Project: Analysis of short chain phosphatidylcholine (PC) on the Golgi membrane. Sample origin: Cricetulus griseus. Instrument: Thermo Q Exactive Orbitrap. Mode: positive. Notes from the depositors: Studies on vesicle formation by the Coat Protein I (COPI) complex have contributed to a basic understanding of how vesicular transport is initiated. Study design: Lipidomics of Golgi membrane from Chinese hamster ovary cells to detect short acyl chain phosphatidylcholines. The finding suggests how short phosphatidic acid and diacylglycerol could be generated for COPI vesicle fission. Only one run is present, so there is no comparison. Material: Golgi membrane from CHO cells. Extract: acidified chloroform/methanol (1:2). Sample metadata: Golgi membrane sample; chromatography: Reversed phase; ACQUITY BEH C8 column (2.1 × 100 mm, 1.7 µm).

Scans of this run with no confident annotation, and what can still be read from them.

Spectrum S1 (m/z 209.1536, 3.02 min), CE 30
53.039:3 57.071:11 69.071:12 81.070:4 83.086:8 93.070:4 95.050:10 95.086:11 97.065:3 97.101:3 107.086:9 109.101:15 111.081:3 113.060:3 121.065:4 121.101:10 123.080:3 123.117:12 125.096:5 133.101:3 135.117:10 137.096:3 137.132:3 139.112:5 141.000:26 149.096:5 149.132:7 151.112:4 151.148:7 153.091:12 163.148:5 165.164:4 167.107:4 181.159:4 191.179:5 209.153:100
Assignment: Ion C13H21O2+, likely [M+H]+ of C13H20O2; structure open. Confidence 0.85.
Assigned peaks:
  53.039 C4H5+
  57.071 C4H9+
  69.071 C5H9+
  81.070 C6H9+
  83.086 C6H11+
  93.070 C7H9+
  95.050 C6H7O+
  95.086 C7H11+
  97.065 C6H9O+
  97.101 C7H13+
  107.086 C8H11+
  109.101 C8H13+
  111.081 C7H11O+
  113.060 C6H9O2+
  121.065 C8H9O+
  121.101 C9H13+
  123.080 C8H11O+
  125.096 C8H13O+
  133.101 C10H13+
  135.117 C10H15+
  137.096 C9H13O+
  137.132 C10H17+
  139.112 C9H15O+
  149.096 C10H13O+
  149.132 C11H17+
  151.112 C10H15O+
  151.148 C11H19+
  153.091 C9H13O2+
  163.148 C12H19+
  165.164 C12H21+
  167.107 C10H15O2+
  181.159 C12H21O+
  209.153 C13H21O2+ precursor

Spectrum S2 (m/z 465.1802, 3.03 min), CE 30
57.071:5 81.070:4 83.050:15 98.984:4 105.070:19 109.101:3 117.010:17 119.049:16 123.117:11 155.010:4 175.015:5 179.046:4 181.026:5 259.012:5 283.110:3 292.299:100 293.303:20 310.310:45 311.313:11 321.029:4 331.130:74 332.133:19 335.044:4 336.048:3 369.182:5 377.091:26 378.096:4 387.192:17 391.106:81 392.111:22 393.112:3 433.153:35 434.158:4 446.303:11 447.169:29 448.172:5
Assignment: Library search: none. Formula: undetermined. Fragments with one fitting formula: 105.070 C8H9+, 83.050 C5H7O+.

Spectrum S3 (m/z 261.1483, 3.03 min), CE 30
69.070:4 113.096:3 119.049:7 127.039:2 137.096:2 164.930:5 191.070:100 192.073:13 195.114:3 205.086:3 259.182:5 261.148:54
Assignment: Ion C16H21O3+, likely [M+H]+ of C16H20O3; structure open. Confidence 0.72.
Assigned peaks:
  119.049 C8H7O+
  191.070 C11H11O3+
  261.148 C16H21O3+ precursor

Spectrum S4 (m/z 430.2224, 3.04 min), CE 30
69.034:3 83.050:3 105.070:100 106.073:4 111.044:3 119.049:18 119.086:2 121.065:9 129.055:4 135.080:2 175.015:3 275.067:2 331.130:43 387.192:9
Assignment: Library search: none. Formula: undetermined. Fragments with one fitting formula: 121.065 C8H9O+, 105.070 C8H9+.

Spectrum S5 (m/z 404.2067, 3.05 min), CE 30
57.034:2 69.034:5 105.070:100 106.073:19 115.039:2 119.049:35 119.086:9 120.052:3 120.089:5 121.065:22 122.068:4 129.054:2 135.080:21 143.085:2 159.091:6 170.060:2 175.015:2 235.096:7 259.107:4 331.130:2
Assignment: Ion C22H30NO6+, likely [M+NH4]+ of C22H26O6; structure open. Confidence 0.87.
Assigned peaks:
  69.034 C4H5O+
  105.070 C8H9+
  119.049 C8H7O+
  119.086 C9H11+
  121.065 C8H9O+
  135.080 C9H11O+
Ranked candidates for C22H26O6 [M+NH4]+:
  34% Cc1ccc(C2OC3COC(c4ccc(C)cc4)OC3C(C(O)CO)O2)cc1
  11% Cc1ccc(C2OCC(C3OC(c4ccc(C)cc4)OC3C(O)CO)O2)cc1
  10% Cc1ccc(C2OCC(C(O)C(O)C3COC(c4ccc(C)cc4)O3)O2)cc1
  7% Cc1ccc(COC2OC3COC(c4ccc(C)cc4)OC3C(O)C2O)cc1
  5% CC1(c2ccccc2)OC2COC(C)(c3ccccc3)OC2C(C(O)CO)O1
  33% not listed

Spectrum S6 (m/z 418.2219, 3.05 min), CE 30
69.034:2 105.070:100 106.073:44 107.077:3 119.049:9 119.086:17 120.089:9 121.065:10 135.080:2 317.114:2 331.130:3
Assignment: Tentative composition C23H32NO6+. Confidence 0.73.
Assigned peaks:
  105.070 C8H9+
  119.049 C8H7O+
  119.086 C9H11+
  121.065 C8H9O+
Ranked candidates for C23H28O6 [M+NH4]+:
  8% Cc1ccc(C2OC(C(O)CO)C3OC(c4ccc(C)cc4)OC(C)C3O2)cc1 (in silico)
  4% Cc1ccc(C2COC3COC(c4ccc(C)cc4)OC3C(C(O)CO)O2)cc1
  4% Cc1ccc(C2OC3COC(c4ccc(C)c(C)c4)OC3C(C(O)CO)O2)cc1
  84% not listed

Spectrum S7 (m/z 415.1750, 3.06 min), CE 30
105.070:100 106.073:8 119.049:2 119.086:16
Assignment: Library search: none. Formula: undetermined. Fragments with one fitting formula: 119.086 C9H11+, 105.070 C8H9+.

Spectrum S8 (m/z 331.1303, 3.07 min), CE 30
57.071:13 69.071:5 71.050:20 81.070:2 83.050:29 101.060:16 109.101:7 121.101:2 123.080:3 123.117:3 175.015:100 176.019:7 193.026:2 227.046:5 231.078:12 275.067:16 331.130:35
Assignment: Tentative composition C20H20NaO3+. This ion alone may not settle the call. Confidence 0.76.
Assigned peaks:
  57.071 C4H9+
  69.071 C5H9+
  71.050 C4H7O+
  83.050 C5H7O+
  101.060 C5H9O2+
  109.101 C8H13+
  227.046 C15H8NaO+
  231.078 C15H12NaO+
  275.067 C16H12NaO3+
  331.130 C20H20NaO3+ precursor

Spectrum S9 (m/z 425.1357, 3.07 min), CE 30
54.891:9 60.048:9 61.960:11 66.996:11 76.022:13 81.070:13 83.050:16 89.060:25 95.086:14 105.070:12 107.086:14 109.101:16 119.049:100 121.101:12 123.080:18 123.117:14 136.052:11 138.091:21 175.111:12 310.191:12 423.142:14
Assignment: Ion C22H26KO6+, likely [M+K]+ of C22H26O6; structure open. This ion alone may not settle the call. Confidence 0.86.
Assigned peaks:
  81.070 C6H9+
  83.050 C5H7O+
  95.086 C7H11+
  105.070 C8H9+
  107.086 C8H11+
  109.101 C8H13+
  119.049 C8H7O+
  121.101 C9H13+
  123.080 C8H11O+
  136.052 C8H8O2+•
  175.111 C12H15O+

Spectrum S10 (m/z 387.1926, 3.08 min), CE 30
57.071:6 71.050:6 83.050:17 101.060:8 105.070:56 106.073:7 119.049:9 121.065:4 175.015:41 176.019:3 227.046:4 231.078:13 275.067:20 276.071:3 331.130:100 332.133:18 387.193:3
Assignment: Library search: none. Formula: undetermined. Fragments with one fitting formula: 105.070 C8H9+, 101.060 C5H9O2+, 83.050 C5H7O+, 71.050 C4H7O+.

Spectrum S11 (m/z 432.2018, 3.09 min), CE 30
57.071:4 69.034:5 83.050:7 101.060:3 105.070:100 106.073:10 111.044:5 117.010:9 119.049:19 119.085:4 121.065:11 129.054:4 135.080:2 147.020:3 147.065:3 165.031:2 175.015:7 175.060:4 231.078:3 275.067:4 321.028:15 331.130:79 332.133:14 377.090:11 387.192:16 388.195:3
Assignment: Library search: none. Formula: undetermined. Fragments with one fitting formula: 121.065 C8H9O+, 111.044 C6H7O2+, 105.070 C8H9+, 83.050 C5H7O+. The spectrum may be mixed.

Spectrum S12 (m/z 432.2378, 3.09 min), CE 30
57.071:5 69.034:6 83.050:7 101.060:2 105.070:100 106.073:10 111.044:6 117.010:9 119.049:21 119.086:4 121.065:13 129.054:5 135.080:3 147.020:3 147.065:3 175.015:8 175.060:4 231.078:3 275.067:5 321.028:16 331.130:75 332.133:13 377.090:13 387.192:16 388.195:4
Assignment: Tentative composition C24H34NO6+. The call may need more than this one scan. Much of the strong signal is not assigned to this ion. The spectrum may be mixed.

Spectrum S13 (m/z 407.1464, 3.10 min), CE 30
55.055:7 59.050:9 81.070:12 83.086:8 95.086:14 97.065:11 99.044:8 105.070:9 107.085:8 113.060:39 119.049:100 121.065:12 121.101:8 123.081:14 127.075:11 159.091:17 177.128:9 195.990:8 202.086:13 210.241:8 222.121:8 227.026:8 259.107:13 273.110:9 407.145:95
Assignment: Ion C22H24NaO6+, likely [M+Na]+ of C22H24O6; structure open. This scan alone may not settle the call. Confidence 0.92.
Assigned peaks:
  55.055 C4H7+
  59.050 C3H7O+
  81.070 C6H9+
  83.086 C6H11+
  95.086 C7H11+
  97.065 C6H9O+
  99.044 C5H7O2+
  105.070 C8H9+
  107.085 C8H11+
  113.060 C6H9O2+
  119.049 C8H7O+
  121.065 C8H9O+
  121.101 C9H13+
  123.081 C8H11O+
  127.075 C7H11O2+
  177.128 C12H17O+
  273.110 C14H18NaO4+
  407.145 C22H24NaO6+ precursor

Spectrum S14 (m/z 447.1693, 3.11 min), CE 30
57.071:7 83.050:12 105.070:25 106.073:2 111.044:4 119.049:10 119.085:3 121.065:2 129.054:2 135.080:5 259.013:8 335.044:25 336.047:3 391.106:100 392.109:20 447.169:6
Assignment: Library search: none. Formula: undetermined. Fragments with one fitting formula: 105.070 C8H9+, 83.050 C5H7O+.

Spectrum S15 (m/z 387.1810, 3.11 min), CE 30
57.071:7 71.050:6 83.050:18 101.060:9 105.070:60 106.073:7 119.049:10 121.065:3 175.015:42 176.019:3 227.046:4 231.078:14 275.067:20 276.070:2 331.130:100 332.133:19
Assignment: Tentative composition C22H27O6+. This scan alone may not settle the call. The spectrum may be mixed.

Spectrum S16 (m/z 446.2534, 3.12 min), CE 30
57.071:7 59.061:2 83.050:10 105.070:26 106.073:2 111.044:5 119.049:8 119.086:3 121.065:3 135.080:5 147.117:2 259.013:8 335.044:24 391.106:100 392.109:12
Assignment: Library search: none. Formula: undetermined. Fragments with one fitting formula: 105.070 C8H9+, 83.050 C5H7O+.
